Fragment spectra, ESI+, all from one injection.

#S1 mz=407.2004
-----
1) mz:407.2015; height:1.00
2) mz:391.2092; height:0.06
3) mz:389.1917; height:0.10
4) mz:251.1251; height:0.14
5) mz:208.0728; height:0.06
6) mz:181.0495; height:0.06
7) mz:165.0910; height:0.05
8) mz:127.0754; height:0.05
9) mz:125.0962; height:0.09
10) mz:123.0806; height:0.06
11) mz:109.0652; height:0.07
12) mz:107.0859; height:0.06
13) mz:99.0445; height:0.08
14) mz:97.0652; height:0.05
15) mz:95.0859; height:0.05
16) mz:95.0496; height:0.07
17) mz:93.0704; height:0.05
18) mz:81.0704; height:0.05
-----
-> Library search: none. Formula: undetermined. By mass alone: 127.0754 C7H11O2+, 125.0962 C8H13O+, 109.0652 C7H9O+, 107.0859 C8H11+, 99.0445 C5H7O2+, 97.0652 C6H9O+, 95.0859 C7H11+, 95.0496 C6H7O+, 93.0704 C7H9+, 81.0704 C6H9+. Retention time: 3.2 min.

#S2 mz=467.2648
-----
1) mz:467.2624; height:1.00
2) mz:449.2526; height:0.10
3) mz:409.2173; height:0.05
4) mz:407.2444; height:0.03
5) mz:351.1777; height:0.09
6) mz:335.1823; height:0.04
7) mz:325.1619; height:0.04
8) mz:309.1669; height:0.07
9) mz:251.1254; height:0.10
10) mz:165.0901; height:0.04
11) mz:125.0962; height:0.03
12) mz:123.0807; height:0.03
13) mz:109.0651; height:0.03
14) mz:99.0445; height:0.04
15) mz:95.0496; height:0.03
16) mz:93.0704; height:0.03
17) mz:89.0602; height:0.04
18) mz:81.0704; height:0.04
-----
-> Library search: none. Formula: undetermined. Losses from the precursor: C2H4O2 to 407.2444. By mass alone: 125.0962 C8H13O+, 109.0651 C7H9O+, 99.0445 C5H7O2+, 95.0496 C6H7O+, 93.0704 C7H9+, 89.0602 C4H9O2+, 81.0704 C6H9+. Possible markers: 89.0602 (polyethylene glycol unit). Retention time: 3.2 min.

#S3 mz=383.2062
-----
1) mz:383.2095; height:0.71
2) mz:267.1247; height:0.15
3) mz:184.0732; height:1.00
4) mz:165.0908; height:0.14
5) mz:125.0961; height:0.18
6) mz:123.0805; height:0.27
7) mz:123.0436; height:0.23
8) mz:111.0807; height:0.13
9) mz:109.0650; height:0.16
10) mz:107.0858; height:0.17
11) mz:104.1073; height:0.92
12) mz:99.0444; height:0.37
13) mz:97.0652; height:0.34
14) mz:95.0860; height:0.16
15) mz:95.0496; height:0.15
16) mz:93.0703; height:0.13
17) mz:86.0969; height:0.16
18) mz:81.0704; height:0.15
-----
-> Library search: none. Formula: undetermined. By mass alone: 125.0961 C8H13O+, 111.0807 C7H11O+, 109.0650 C7H9O+, 107.0858 C8H11+, 104.1073 C5H14NO+, 99.0444 C5H7O2+, 97.0652 C6H9O+, 95.0860 C7H11+, 95.0496 C6H7O+, 93.0703 C7H9+, 86.0969 C5H12N+, 81.0704 C6H9+. Possible markers: 104.1073 (choline). Retention time: 3.2 min.

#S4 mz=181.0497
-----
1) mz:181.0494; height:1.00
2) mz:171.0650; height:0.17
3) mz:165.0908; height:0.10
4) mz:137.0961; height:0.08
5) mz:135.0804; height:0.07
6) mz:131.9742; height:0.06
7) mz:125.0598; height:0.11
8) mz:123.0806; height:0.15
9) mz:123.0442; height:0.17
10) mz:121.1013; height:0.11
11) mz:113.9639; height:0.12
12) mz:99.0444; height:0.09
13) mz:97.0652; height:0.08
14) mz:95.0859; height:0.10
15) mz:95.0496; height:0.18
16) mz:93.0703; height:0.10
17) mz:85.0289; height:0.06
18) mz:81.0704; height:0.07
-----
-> Likely Syringic acid, COc1cc(C(=O)O)cc(OC)c1O or a close isomer (C9H10O5, [M+H-H2O]+). Retention time: 3.2 min.

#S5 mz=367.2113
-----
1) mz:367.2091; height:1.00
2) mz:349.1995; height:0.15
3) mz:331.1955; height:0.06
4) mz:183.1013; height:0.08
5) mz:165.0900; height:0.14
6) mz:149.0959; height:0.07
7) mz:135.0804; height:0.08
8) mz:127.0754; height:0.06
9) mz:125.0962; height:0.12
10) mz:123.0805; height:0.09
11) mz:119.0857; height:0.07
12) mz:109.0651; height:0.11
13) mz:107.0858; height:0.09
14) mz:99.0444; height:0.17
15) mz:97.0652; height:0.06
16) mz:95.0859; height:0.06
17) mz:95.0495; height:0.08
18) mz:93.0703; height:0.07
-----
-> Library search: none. Formula: undetermined. By mass alone: 135.0804 C9H11O+, 127.0754 C7H11O2+, 125.0962 C8H13O+, 119.0857 C9H11+, 109.0651 C7H9O+, 107.0858 C8H11+, 99.0444 C5H7O2+, 97.0652 C6H9O+, 95.0859 C7H11+, 95.0495 C6H7O+, 93.0703 C7H9+. Retention time: 3.2 min.

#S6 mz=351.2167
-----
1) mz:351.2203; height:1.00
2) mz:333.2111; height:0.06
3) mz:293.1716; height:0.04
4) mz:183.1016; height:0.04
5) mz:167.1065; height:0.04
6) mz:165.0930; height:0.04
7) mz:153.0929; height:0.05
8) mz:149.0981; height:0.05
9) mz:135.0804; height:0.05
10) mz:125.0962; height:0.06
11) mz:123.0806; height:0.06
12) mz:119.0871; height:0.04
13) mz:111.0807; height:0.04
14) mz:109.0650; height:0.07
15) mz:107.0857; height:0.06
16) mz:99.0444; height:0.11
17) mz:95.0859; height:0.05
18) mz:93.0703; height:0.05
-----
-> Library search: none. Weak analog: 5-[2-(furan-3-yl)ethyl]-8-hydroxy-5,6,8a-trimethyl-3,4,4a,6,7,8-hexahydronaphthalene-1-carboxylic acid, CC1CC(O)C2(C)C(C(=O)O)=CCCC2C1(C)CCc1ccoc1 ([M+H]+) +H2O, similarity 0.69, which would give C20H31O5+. Ranked ion formulas (unconfirmed): C20H31O5+ (71% of fragment height). By mass alone: 135.0804 C9H11O+, 125.0962 C8H13O+, 111.0807 C7H11O+, 109.0650 C7H9O+, 107.0857 C8H11+, 99.0444 C5H7O2+, 95.0859 C7H11+, 93.0703 C7H9+. Retention time: 3.2 min.

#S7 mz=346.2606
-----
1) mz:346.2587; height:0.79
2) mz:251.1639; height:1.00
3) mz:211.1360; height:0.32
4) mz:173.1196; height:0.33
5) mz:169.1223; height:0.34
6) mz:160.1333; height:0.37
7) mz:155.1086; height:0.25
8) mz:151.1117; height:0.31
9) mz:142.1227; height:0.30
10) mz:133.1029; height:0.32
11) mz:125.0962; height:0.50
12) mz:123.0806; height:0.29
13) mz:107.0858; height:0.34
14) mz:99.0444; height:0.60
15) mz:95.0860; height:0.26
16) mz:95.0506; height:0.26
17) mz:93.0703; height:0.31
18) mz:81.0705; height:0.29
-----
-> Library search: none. Formula: undetermined. By mass alone: 169.1223 C10H17O2+, 160.1333 C8H18NO2+, 142.1227 C8H16NO+, 125.0962 C8H13O+, 107.0858 C8H11+, 99.0444 C5H7O2+, 95.0860 C7H11+, 93.0703 C7H9+, 81.0705 C6H9+. Retention time: 3.2 min.

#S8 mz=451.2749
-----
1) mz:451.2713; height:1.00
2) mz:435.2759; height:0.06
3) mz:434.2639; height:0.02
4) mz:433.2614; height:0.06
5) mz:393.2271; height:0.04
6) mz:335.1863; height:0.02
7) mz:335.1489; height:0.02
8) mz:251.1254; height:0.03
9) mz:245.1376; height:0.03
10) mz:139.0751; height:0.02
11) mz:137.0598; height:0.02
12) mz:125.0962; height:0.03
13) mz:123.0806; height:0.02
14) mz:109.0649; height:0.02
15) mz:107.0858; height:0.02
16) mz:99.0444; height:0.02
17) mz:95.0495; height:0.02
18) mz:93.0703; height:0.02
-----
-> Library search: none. Formula: undetermined. By mass alone: 125.0962 C8H13O+, 109.0649 C7H9O+, 107.0858 C8H11+, 99.0444 C5H7O2+, 95.0495 C6H7O+, 93.0703 C7H9+. Retention time: 3.2 min.

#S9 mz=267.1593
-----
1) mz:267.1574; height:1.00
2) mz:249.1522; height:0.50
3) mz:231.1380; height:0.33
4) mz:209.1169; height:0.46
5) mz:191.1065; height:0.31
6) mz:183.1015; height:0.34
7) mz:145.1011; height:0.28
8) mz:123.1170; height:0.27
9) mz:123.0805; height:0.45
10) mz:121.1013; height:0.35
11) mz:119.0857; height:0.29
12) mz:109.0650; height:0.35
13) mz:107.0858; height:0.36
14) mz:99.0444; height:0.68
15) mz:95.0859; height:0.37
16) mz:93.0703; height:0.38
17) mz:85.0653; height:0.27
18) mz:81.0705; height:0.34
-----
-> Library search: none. Formula: undetermined. Losses from the precursor: 2 H2O to 231.1380, C6H10O4 to 121.1013. By mass alone: 145.1011 C11H13+, 123.1170 C9H15+, 121.1013 C9H13+, 119.0857 C9H11+, 109.0650 C7H9O+, 107.0858 C8H11+, 99.0444 C5H7O2+, 95.0859 C7H11+, 93.0703 C7H9+, 85.0653 C5H9O+, 81.0705 C6H9+. Retention time: 3.2 min.

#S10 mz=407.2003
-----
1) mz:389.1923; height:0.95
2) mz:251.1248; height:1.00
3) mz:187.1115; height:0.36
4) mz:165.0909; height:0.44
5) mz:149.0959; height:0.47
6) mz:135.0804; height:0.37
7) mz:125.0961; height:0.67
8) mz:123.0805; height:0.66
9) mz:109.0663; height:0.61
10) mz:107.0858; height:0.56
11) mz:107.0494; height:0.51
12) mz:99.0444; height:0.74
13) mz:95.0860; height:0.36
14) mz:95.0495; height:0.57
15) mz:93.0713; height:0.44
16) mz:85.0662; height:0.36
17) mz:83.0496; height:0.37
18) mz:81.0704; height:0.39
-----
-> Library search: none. Ranked ion formulas (unconfirmed): C17H31N2O9+ (86% of fragment height). By mass alone: 135.0804 C9H11O+, 125.0961 C8H13O+, 107.0858 C8H11+, 107.0494 C7H7O+, 99.0444 C5H7O2+, 95.0860 C7H11+, 95.0495 C6H7O+, 83.0496 C5H7O+, 81.0704 C6H9+. Retention time: 3.2 min.

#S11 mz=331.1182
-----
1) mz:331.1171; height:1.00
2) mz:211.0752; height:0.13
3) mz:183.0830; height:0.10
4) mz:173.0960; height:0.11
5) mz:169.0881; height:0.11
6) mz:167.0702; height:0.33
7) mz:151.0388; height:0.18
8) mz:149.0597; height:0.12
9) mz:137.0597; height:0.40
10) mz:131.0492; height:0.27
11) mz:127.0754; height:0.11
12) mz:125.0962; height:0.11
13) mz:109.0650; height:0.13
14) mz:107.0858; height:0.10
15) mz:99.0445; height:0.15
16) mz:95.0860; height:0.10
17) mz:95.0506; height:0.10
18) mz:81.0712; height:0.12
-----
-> Tentative composition C18H19O6+. Retention time: 3.3 min.
Fragment ions: 95.0860 C7H11+; 99.0445 C5H7O2+; 107.0858 C8H11+; 109.0650 C7H9O+; 125.0962 C8H13O+; 127.0754 C7H11O2+; 131.0492 C9H7O+; 137.0597 C8H9O2+; 149.0597 C9H9O2+; 151.0388 C8H7O3+; 167.0702 C9H11O3+; 173.0960 C12H13O+; 211.0752 C14H11O2+; 331.1171 C18H19O6+ precursor

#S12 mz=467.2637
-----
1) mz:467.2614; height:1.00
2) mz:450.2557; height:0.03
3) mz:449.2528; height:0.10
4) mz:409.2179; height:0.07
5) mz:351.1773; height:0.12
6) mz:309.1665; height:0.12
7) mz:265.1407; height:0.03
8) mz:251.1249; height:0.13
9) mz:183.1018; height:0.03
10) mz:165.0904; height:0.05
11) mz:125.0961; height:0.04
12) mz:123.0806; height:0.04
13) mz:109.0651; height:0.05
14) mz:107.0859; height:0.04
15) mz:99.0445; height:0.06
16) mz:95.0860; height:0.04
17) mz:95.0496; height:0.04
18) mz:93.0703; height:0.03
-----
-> Tentative composition C23H40NaO8+. This scan alone may not settle the call. Retention time: 3.3 min.
Fragment ions: 93.0703 C7H9+; 95.0496 C6H7O+; 95.0860 C7H11+; 99.0445 C5H7O2+; 107.0859 C8H11+; 109.0651 C7H9O+; 125.0961 C8H13O+; 165.0904 C10H13O2+; 183.1018 C10H15O3+; 251.1249 C12H20NaO4+; 265.1407 C13H22NaO4+; 309.1665 C15H26NaO5+; 351.1773 C17H28NaO6+; 409.2179 C20H34NaO7+ loss of C3H6O; 449.2528 C23H38NaO7+ loss of H2O; 467.2614 C23H40NaO8+ precursor

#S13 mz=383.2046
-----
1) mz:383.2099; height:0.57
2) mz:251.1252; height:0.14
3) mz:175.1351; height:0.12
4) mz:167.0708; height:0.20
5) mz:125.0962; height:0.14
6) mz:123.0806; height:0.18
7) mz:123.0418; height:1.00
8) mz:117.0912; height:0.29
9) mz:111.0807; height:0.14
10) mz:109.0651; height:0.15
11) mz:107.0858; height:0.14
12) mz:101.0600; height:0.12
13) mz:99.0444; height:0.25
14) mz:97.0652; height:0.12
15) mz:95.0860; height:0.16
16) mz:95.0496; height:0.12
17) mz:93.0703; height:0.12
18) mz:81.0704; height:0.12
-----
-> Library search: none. Formula: undetermined. By mass alone: 167.0708 C9H11O3+, 125.0962 C8H13O+, 117.0912 C6H13O2+, 111.0807 C7H11O+, 109.0651 C7H9O+, 107.0858 C8H11+, 101.0600 C5H9O2+, 99.0444 C5H7O2+, 97.0652 C6H9O+, 95.0860 C7H11+, 95.0496 C6H7O+, 93.0703 C7H9+, 81.0704 C6H9+. Retention time: 3.3 min.

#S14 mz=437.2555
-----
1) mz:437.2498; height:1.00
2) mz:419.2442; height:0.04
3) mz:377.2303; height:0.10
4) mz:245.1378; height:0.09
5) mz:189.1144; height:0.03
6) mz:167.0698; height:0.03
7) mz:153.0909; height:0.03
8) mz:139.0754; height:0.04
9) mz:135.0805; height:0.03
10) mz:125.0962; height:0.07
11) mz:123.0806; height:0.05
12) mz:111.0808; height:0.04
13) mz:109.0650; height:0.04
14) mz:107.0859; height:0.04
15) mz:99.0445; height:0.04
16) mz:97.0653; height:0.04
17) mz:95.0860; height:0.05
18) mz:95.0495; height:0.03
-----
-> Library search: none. Formula: undetermined. Losses from the precursor: H2O to 419.2442. By mass alone: 135.0805 C9H11O+, 125.0962 C8H13O+, 111.0808 C7H11O+, 109.0650 C7H9O+, 107.0859 C8H11+, 99.0445 C5H7O2+, 97.0653 C6H9O+, 95.0860 C7H11+, 95.0495 C6H7O+. Retention time: 3.3 min.

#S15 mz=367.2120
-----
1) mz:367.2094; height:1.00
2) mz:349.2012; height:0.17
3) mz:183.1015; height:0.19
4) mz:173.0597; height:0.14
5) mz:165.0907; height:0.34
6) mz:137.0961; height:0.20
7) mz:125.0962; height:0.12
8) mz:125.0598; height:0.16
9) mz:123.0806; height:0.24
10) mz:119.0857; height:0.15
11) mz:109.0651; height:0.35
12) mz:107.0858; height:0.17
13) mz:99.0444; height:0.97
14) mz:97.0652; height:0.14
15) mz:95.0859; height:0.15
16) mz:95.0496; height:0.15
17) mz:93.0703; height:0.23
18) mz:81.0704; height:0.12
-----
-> The ion is C20H31O6+. This scan alone may not settle the call. Retention time: 3.3 min.
Fragment ions: 81.0704 C6H9+; 93.0703 C7H9+; 95.0496 C6H7O+; 95.0859 C7H11+; 97.0652 C6H9O+; 99.0444 C5H7O2+; 107.0858 C8H11+; 109.0651 C7H9O+; 119.0857 C9H11+; 125.0598 C7H9O2+; 125.0962 C8H13O+; 137.0961 C9H13O+; 165.0907 C10H13O2+; 173.0597 C11H9O2+; 183.1015 C10H15O3+; 349.2012 C20H29O5+ loss of H2O; 367.2094 C20H31O6+ precursor

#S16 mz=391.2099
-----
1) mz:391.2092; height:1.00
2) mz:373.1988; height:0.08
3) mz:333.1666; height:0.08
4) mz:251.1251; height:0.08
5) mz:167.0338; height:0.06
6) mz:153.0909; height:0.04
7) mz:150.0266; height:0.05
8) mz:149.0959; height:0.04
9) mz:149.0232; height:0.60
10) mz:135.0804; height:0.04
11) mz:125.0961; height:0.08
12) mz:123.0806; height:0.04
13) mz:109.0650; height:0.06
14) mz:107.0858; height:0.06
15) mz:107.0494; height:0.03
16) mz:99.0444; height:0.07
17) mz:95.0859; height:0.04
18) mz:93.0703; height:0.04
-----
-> Tentative composition C20H32NaO6+. Retention time: 3.3 min.
Fragment ions: 93.0703 C7H9+; 95.0859 C7H11+; 99.0444 C5H7O2+; 107.0494 C7H7O+; 107.0858 C8H11+; 109.0650 C7H9O+; 125.0961 C8H13O+; 135.0804 C9H11O+; 149.0232 C8H5O3+; 149.0959 C10H13O+; 153.0909 C9H13O2+; 167.0338 C8H7O4+; 251.1251 C12H20NaO4+; 333.1666 C17H26NaO5+ loss of C3H6O; 373.1988 C20H30NaO5+ loss of H2O; 391.2092 C20H32NaO6+ precursor

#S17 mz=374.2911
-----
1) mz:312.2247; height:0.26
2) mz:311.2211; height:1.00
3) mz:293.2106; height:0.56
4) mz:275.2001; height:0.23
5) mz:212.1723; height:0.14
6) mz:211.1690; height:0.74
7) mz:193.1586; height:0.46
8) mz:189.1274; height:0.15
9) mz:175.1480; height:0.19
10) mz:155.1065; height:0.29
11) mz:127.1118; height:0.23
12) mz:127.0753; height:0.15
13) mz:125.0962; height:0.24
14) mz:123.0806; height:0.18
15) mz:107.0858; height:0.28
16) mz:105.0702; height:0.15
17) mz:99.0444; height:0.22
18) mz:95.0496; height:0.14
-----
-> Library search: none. Ranked ion formulas (unconfirmed): C20H40NO5+ (91% of fragment height). By mass alone: 155.1065 C9H15O2+, 127.1118 C8H15O+, 127.0753 C7H11O2+, 125.0962 C8H13O+, 107.0858 C8H11+, 105.0702 C8H9+, 99.0444 C5H7O2+, 95.0496 C6H7O+. Retention time: 3.3 min.

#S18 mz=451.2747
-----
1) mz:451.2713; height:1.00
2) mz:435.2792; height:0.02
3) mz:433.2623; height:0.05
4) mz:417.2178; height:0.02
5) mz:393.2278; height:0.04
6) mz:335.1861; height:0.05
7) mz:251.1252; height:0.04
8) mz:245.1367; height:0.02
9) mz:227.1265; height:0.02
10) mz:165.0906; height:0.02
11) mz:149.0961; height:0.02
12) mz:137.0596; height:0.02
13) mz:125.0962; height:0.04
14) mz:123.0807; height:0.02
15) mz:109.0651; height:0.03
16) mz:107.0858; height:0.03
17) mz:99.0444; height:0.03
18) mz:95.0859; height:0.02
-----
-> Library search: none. Formula: undetermined. By mass alone: 149.0961 C10H13O+, 125.0962 C8H13O+, 109.0651 C7H9O+, 107.0858 C8H11+, 99.0444 C5H7O2+, 95.0859 C7H11+. Retention time: 3.3 min.

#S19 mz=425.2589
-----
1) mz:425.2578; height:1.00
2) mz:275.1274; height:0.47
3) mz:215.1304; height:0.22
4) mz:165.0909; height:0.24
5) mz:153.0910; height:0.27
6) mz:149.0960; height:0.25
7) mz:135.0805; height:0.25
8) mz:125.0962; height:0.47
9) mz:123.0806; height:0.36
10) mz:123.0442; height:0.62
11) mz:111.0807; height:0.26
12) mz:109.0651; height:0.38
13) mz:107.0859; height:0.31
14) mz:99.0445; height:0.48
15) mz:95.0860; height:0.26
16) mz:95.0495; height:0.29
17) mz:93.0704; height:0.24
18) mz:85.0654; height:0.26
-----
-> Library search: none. Formula: undetermined. By mass alone: 149.0960 C10H13O+, 135.0805 C9H11O+, 125.0962 C8H13O+, 123.0442 C7H7O2+, 111.0807 C7H11O+, 109.0651 C7H9O+, 107.0859 C8H11+, 99.0445 C5H7O2+, 95.0860 C7H11+, 95.0495 C6H7O+, 93.0704 C7H9+, 85.0654 C5H9O+. Retention time: 3.3 min.

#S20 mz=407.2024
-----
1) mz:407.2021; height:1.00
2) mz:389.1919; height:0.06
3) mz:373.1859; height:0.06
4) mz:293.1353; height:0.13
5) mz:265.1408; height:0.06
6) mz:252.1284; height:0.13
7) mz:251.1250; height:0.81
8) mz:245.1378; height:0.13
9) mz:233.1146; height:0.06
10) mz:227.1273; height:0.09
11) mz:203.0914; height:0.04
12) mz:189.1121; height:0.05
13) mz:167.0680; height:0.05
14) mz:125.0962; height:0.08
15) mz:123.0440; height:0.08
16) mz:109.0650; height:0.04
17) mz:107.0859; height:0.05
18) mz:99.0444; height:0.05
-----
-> Ion C20H32NaO7+, likely [M+Na]+ of C20H32O7; structure open. Retention time: 3.3 min.
Fragment ions: 99.0444 C5H7O2+; 107.0859 C8H11+; 109.0650 C7H9O+; 123.0440 C7H7O2+; 125.0962 C8H13O+; 167.0680 C7H12NaO3+; 189.1121 C9H17O4+; 203.0914 C9H15O5+; 227.1273 C12H19O4+; 233.1146 C12H18NaO3+; 245.1378 C12H21O5+; 251.1250 C12H20NaO4+; 265.1408 C13H22NaO4+; 293.1353 C14H22NaO5+; 389.1919 C20H30NaO6+ loss of H2O; 407.2021 C20H32NaO7+ precursor

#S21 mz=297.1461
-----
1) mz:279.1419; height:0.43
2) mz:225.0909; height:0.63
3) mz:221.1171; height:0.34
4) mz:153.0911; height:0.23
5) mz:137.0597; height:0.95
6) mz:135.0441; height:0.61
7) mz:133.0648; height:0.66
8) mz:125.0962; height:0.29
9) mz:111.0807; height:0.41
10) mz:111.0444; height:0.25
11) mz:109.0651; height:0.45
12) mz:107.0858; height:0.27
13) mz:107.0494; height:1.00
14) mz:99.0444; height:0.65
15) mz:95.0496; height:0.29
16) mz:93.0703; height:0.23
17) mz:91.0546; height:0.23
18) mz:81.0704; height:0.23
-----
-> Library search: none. Ranked ion formulas (unconfirmed): C12H26O6P+ (84% of fragment height). By mass alone: 125.0962 C8H13O+, 111.0807 C7H11O+, 111.0444 C6H7O2+, 109.0651 C7H9O+, 107.0858 C8H11+, 107.0494 C7H7O+, 99.0444 C5H7O2+, 95.0496 C6H7O+, 93.0703 C7H9+, 91.0546 C7H7+, 81.0704 C6H9+. Possible markers: 91.0546 (benzyl or tropylium). Retention time: 3.4 min.

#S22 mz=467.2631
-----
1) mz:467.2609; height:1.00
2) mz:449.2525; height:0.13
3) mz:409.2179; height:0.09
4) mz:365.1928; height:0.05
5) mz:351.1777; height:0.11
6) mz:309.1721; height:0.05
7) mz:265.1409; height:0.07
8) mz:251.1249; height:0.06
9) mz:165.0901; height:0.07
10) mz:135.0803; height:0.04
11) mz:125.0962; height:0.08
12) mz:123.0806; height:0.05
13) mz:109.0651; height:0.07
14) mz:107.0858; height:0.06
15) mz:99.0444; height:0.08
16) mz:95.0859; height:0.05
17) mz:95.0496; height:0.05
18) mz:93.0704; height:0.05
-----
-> Ion C23H40NaO8+, likely [M+Na]+ of C23H40O8; structure open. This scan alone may not settle the call. Retention time: 3.4 min.
Fragment ions: 93.0704 C7H9+; 95.0496 C6H7O+; 95.0859 C7H11+; 99.0444 C5H7O2+; 107.0858 C8H11+; 109.0651 C7H9O+; 125.0962 C8H13O+; 135.0803 C9H11O+; 165.0901 C10H13O2+; 251.1249 C12H20NaO4+; 265.1409 C13H22NaO4+; 351.1777 C17H28NaO6+; 365.1928 C18H30NaO6+; 409.2179 C20H34NaO7+ loss of C3H6O; 449.2525 C23H38NaO7+ loss of H2O; 467.2609 C23H40NaO8+ precursor

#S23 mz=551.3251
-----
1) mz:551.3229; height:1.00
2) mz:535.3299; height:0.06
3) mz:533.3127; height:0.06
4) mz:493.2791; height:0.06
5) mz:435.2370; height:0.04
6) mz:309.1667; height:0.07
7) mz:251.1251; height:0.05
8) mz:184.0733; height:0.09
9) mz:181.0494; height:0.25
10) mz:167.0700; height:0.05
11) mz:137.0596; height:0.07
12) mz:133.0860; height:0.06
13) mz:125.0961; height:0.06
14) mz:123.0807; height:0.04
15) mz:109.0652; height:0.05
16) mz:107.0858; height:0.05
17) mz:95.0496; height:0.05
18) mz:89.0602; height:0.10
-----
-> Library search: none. Formula: undetermined. By mass alone: 133.0860 C6H13O3+, 125.0961 C8H13O+, 109.0652 C7H9O+, 107.0858 C8H11+, 95.0496 C6H7O+, 89.0602 C4H9O2+. Possible markers: 133.0860 (polyethylene glycol unit), 89.0602 (polyethylene glycol unit). Retention time: 3.4 min.

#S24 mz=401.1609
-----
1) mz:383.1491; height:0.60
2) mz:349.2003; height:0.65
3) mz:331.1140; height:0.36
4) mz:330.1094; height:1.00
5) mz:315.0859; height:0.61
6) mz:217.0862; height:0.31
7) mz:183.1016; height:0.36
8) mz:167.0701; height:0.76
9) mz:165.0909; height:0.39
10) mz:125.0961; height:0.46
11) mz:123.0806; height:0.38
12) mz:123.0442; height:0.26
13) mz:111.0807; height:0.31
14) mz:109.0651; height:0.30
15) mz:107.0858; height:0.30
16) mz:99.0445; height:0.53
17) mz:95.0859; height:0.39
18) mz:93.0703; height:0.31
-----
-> Tentative composition C22H25O7+. Retention time: 3.4 min.
Fragment ions: 93.0703 C7H9+; 95.0859 C7H11+; 99.0445 C5H7O2+; 107.0858 C8H11+; 109.0651 C7H9O+; 111.0807 C7H11O+; 123.0442 C7H7O2+; 125.0961 C8H13O+; 165.0909 C10H13O2+; 167.0701 C9H11O3+; 183.1016 C10H15O3+; 217.0862 C13H13O3+; 315.0859 C17H15O6+ loss of C5H10O; 330.1094 C18H18O6+•; 383.1491 C22H23O6+ loss of H2O

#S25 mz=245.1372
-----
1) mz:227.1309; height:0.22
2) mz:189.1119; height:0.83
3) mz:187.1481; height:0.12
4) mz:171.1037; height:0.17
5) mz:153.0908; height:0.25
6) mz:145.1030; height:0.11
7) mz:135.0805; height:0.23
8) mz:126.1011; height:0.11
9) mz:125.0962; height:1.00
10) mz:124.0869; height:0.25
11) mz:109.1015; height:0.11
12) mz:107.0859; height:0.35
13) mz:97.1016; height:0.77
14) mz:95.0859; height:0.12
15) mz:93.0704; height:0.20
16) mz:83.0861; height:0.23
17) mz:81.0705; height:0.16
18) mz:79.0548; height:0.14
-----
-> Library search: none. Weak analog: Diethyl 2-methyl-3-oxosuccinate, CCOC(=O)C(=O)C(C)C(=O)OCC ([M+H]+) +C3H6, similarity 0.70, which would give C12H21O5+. Ranked ion formulas (unconfirmed): C12H21O5+ (69% of fragment height). By mass alone: 125.0962 C8H13O+, 124.0869 C6H10N3+, 109.1015 C8H13+, 107.0859 C8H11+, 97.1016 C7H13+, 95.0859 C7H11+, 93.0704 C7H9+, 83.0861 C6H11+, 81.0705 C6H9+, 79.0548 C6H7+. Retention time: 3.4 min.

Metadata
Organism or sample type: Homo sapiens
Acquired on: Q Exactive
Material: skin swab
Title: Wide MS Course Group 5 Person 1 through 2
MassIVE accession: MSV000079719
